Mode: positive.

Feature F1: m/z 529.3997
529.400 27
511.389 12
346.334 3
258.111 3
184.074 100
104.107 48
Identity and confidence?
Mass differences fit H2O to 511.389. Formula candidates: C32H53N2O4+ 0.86; C25H58N2O7P+ 0.12. If right, neutral C32H52N2O4, [M+H]+. Assuming C32H53N2O4+: fragment formulas: 511.389 C32H51N2O3+, 104.107 C5H14NO+. Retention 475 s.

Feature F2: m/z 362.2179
357.693 16
337.840 29
320.838 69
319.833 58
181.126 15
157.086 20 C8H13O3+
141.090 17 C8H13O2+
131.071 28 C6H11O3+
123.080 27 C8H11O+
121.100 18
119.086 20 C9H11+
115.075 48 C6H11O2+
113.059 48 C6H9O2+
111.081 29 C7H11O+
109.101 19 C8H13+
101.060 31 C5H9O2+
99.044 100 C5H7O2+
97.065 74 C6H9O+
What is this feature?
Ion C17H32NO7+, likely [M+NH4]+ of C17H28O7; structure open. This scan alone may not settle the call. Retention 489 s.

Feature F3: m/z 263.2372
263.237 100 C18H31O+ (precursor)
245.227 20 C18H29+
189.164 2 C14H21+
175.148 3 C13H19+
165.164 3 C12H21+
163.148 3 C12H19+
161.133 4 C12H17+
151.148 4 C11H19+
149.133 3 C11H17+
147.117 3 C11H15+
137.133 5 C10H17+
135.117 4 C10H15+
133.101 3 C10H13+
132.138 12
123.117 7 C9H15+
121.101 4 C9H13+
109.101 11 C8H13+
95.085 11 C7H11+
What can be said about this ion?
The ion is C18H31O+. Retention 504 s.

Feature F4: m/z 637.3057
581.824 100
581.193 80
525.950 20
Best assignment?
Ion formula probably C33H51O8P2+. Another ion of the same compound would help confirm this. Much of the strong signal is not assigned to this ion. Retention 475 s.

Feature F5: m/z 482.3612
482.361 61 C24H53NO6P+ (precursor)
184.074 21 C5H15NO4P+
125.000 4 C2H6O4P+
104.107 100 C5H14NO+
Best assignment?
Probably LPC O-16:0, C24H52NO6P, as [M+H]+. Retention 496 s.

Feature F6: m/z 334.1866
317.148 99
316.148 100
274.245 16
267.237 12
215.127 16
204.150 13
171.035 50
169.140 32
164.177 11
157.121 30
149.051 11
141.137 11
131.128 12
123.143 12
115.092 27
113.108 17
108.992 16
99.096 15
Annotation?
Small ions: 131.128 C5H15N4+, 113.108 C6H13N2+. Retention 502 s.

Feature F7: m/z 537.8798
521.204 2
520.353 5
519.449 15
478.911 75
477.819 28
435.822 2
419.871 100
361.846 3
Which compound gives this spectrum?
Likely inorganic or metal-containing ion. This scan alone may not settle the call. Retention 512 s.

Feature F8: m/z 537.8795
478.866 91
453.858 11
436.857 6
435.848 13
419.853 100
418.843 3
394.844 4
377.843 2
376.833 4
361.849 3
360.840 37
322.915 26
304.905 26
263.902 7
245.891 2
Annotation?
Likely inorganic or metal-containing ion. Retention 503 s.

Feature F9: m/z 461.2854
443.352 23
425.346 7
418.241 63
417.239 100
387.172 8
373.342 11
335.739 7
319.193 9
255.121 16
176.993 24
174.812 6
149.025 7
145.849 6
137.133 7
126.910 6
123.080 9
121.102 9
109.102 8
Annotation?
Small ions: 137.133 C10H17+, 121.102 C9H13+, 109.102 C8H13+. Retention 507 s.

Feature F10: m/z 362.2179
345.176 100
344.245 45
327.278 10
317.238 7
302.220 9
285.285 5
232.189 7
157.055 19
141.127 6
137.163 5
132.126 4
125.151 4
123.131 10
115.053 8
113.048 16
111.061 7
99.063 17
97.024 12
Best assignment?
Ion formula probably C17H32NO7+. This scan alone may not settle the call. Retention 490 s.

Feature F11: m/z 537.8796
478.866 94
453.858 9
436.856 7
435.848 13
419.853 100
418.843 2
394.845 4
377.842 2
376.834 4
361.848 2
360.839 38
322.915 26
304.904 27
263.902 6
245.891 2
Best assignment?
Likely inorganic or metal-containing ion. Retention 494 s.

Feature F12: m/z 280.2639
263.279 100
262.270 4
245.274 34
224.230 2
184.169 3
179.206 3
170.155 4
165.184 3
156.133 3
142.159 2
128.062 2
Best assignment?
The ion is C18H34NO+. This scan alone may not settle the call. Much of the strong signal is not assigned to this ion. Retention 510 s.

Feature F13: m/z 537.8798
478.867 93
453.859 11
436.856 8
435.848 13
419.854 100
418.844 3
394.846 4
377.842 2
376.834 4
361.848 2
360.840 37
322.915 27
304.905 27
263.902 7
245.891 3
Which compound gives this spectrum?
Likely inorganic or metal-containing ion. Retention 512 s.

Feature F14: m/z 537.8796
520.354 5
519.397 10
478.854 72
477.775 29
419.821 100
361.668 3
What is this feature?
Likely inorganic or metal-containing ion. This scan alone may not settle the call. Retention 494 s.

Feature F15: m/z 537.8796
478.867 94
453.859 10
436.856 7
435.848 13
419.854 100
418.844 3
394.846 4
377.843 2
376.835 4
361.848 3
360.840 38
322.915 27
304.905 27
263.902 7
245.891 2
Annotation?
Likely inorganic or metal-containing ion. Retention 486 s.

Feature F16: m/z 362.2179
344.201 10
337.840 17
321.838 11
321.228 27
320.838 66
319.833 56
318.826 11
303.218 100 C16H31O5+
229.897 14
157.085 8
131.070 12 C6H11O3+
123.080 12 C8H11O+
115.076 21 C6H11O2+
113.060 28 C6H9O2+
101.060 28 C5H9O2+
99.044 51 C5H7O2+
97.065 36 C6H9O+
95.050 10 C6H7O+
Annotation?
Ion C17H32NO7+, likely [M+NH4]+ of C17H28O7; structure open. This scan alone may not settle the call. Retention 511 s.

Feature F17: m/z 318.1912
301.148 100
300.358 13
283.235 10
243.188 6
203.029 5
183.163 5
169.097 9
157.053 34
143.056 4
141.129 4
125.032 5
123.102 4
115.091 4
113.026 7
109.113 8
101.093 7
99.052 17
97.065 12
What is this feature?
Ion formula probably C15H28NO6+. This scan alone may not settle the call. Retention 505 s.

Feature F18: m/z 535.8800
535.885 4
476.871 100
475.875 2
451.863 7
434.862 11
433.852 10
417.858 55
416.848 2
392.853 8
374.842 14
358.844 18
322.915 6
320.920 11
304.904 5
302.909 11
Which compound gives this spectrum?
Likely inorganic or metal-containing ion. Retention 491 s.

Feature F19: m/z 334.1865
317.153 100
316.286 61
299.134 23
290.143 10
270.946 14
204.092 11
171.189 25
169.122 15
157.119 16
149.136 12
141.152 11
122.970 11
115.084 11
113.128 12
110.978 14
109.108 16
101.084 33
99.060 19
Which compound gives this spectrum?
Small ions: 169.122 C10H17O2+. Retention 511 s.

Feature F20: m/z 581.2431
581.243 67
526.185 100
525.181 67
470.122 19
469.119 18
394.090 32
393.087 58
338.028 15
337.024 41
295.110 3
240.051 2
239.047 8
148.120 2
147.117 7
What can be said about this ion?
Mass differences fit C4H8 to 525.181. Small ions: 147.117 C11H15+. Retention 479 s.

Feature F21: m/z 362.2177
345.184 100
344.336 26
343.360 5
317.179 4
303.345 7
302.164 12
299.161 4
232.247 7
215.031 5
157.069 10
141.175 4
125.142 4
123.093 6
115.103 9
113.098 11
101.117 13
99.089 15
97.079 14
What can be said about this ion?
Ion formula probably C17H32NO7+. This scan alone may not settle the call. Retention 501 s.

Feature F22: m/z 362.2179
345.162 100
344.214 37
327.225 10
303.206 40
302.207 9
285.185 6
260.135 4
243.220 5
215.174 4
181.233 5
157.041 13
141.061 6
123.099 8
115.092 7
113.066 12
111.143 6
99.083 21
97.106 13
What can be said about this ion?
Ion formula probably C17H32NO7+. This scan alone may not settle the call. Retention 511 s.

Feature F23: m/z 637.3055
637.306 13 C33H51O8P2+ (precursor)
581.243 100 C29H43O8P2+
525.181 38 C25H35O8P2+
469.119 4 C21H27O8P2+
393.087 16 C15H23O8P2+
337.024 7 C11H15O8P2+
What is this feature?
Ion formula probably C33H51O8P2+. Another ion of the same compound would help confirm this. Retention 482 s.

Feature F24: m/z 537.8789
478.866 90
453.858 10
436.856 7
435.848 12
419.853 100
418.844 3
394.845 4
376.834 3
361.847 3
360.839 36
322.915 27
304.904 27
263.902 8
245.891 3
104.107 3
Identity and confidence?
Likely inorganic or metal-containing ion. Retention 471 s.

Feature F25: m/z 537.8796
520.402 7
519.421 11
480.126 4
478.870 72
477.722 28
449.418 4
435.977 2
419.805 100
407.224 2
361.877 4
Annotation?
Likely inorganic or metal-containing ion. Retention 486 s.

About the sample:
Instrument: LTQ Velos ETD
Sample: run type: pooled QC; method: LC-MS/MS lipidomics positive mode
Data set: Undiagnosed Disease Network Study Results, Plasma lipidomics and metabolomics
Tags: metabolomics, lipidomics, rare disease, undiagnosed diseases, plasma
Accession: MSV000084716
